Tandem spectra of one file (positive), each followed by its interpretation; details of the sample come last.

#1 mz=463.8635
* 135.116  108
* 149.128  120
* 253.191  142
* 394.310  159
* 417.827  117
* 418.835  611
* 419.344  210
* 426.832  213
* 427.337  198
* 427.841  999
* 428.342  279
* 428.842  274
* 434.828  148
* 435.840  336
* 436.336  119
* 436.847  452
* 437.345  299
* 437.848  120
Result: Mass differences fit 2 H2O to 427.841. Low-mass fragments fit 149.128 C6H17N2O2+, 135.116 C10H15+. Formula: undetermined. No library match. It comes off at 5.5 min.

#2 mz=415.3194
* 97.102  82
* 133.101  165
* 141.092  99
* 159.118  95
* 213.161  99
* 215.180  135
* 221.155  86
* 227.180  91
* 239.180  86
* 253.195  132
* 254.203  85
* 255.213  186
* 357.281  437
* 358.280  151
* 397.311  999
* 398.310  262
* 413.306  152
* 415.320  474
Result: Ion formula C27H43O3+; adduct and structure open. It comes off at 5.5 min.

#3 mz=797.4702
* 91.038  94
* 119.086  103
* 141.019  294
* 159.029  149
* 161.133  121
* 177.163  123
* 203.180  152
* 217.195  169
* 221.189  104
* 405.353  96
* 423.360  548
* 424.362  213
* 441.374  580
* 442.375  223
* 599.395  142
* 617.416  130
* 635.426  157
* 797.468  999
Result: Best ion formula, uncertain: C42H69O14+. This ion alone may not settle the call. It comes off at 5.6 min.

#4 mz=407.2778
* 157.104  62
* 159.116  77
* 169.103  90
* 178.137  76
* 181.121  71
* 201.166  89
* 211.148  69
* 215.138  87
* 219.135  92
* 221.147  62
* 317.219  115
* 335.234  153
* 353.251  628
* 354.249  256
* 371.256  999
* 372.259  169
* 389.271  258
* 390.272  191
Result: C24H39O5+; most likely C24H38O5 as [M+H]+. No structure assigned. It comes off at 5.6 min.

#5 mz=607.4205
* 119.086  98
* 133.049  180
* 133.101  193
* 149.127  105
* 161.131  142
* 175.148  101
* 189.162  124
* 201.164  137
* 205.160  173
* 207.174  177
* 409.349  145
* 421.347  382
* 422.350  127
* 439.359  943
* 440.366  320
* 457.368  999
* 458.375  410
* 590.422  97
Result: Best ion formula, uncertain: C35H59O8+. This ion alone may not settle the call. It comes off at 5.7 min.

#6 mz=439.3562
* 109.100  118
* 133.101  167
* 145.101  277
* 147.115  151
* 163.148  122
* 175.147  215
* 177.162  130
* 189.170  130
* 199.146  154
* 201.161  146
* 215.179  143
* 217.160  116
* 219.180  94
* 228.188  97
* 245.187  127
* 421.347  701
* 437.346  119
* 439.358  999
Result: Ion formula C30H47O2+; adduct and structure open. It comes off at 5.7 min.

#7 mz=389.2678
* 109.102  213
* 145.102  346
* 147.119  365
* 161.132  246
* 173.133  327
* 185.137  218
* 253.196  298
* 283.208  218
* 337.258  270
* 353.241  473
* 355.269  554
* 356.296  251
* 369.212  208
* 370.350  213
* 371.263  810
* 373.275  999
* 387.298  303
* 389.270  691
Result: Best ion formula, uncertain: C24H37O4+. It comes off at 5.7 min.

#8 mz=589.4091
* 135.118  98
* 147.117  81 C11H15+
* 187.148  60 C14H19+
* 203.180  58
* 207.174  52 C14H23O+
* 215.179  74 C16H23+
* 219.176  64
* 221.188  43
* 245.194  64
* 409.342  47
* 421.346  561 C30H45O+
* 422.351  146
* 423.362  69 C30H47O+
* 424.365  50
* 439.357  999 C30H47O2+
* 440.363  264
* 457.371  115
* 571.399  43 C35H55O6+ (H2O lost)
Result: C35H57O7+; most likely C35H56O7 as [M+H]+. No structure assigned. Estimated probability 0.74. It comes off at 5.7 min.

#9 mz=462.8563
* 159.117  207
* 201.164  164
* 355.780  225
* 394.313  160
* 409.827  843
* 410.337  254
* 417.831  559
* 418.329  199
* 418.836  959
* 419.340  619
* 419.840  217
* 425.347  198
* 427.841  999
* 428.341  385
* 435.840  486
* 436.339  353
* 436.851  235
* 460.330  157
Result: Low-mass fragments fit 159.117 C12H15+. Formula: undetermined. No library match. It comes off at 5.7 min.

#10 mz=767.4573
* 141.018  281 C6H5O4+
* 159.028  232 C6H7O5+
* 161.135  173
* 177.162  153
* 201.160  126
* 205.159  126 C14H21O+
* 217.193  187
* 229.188  143
* 297.270  175
* 423.357  999
* 424.369  370 C30H48O+•
* 441.372  994 C30H49O2+
* 442.377  358
* 599.397  205 C29H59O12+
* 617.404  289 C36H57O8+
* 635.413  419 C36H59O9+
* 636.420  160 C36H60O9+•
* 767.462  261 C41H67O13+ precursor
Result: Best ion formula, uncertain: C41H67O13+. Estimated probability 0.81. It comes off at 5.7 min.

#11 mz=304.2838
* 85.102  7
* 104.071  6 C4H10NO2+
* 113.058  22 C6H9O2+
* 114.063  11
* 118.088  7
* 122.080  122 C4H12NO3+
* 123.085  7
* 165.049  7
* 193.120  7
* 255.154  6
* 256.224  6
* 256.267  28
* 257.221  6
* 257.267  9
* 263.137  6
* 270.949  6
* 281.161  6
* 304.284  999 C17H38NO3+ precursor
Result: Best ion formula, uncertain: C17H38NO3+. This scan alone may not settle the call. Estimated probability 0.84. It comes off at 5.7 min.

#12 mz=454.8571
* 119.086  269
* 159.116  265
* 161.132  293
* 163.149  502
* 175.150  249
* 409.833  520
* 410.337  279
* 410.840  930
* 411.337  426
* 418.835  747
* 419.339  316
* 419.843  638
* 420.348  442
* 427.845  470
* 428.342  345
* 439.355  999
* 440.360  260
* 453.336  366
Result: Mass differences fit HCN to 427.845, 2 H2O to 418.835. Low-mass fragments fit 161.132 C12H17+, 159.116 C12H15+, 119.086 C9H11+. Formula: undetermined. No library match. It comes off at 5.8 min.

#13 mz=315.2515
* 81.069  280 C6H9+
* 95.085  224 C7H11+
* 97.100  87
* 107.084  118
* 109.102  157
* 121.103  158
* 123.117  203 C9H15+
* 131.090  72
* 133.060  80
* 137.133  78
* 173.117  197 C9H17O3+
* 179.142  79
* 209.159  81
* 243.216  82
* 261.219  222
* 279.231  999 C18H31O2+ (2 H2O lost)
* 280.234  289
* 297.240  178
Result: Best ion formula, uncertain: C18H35O4+. This ion alone may not settle the call. Estimated probability 0.70. It comes off at 5.8 min.

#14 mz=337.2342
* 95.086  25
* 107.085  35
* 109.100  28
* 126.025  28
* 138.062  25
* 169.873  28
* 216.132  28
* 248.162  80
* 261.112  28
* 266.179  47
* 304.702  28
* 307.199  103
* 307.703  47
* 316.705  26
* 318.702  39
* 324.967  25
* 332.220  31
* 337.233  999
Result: Ion formula C18H34NaO4+; adduct and structure open. This ion alone may not settle the call. It comes off at 5.8 min.

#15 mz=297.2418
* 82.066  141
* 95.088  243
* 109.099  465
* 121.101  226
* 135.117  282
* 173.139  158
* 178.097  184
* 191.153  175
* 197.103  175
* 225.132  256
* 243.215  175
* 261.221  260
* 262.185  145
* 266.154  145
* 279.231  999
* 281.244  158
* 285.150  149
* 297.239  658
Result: Mass differences fit H2O to 279.231, 2 H2O to 261.221. Low-mass fragments fit 135.117 C10H15+, 121.101 C9H13+. Formula: undetermined. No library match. It comes off at 5.8 min.

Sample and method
Species: Mus musculus
MS platform: Bruker impact HD (Q-TOF)
Material: feces
Time: embryonic day 17.5
Dataset: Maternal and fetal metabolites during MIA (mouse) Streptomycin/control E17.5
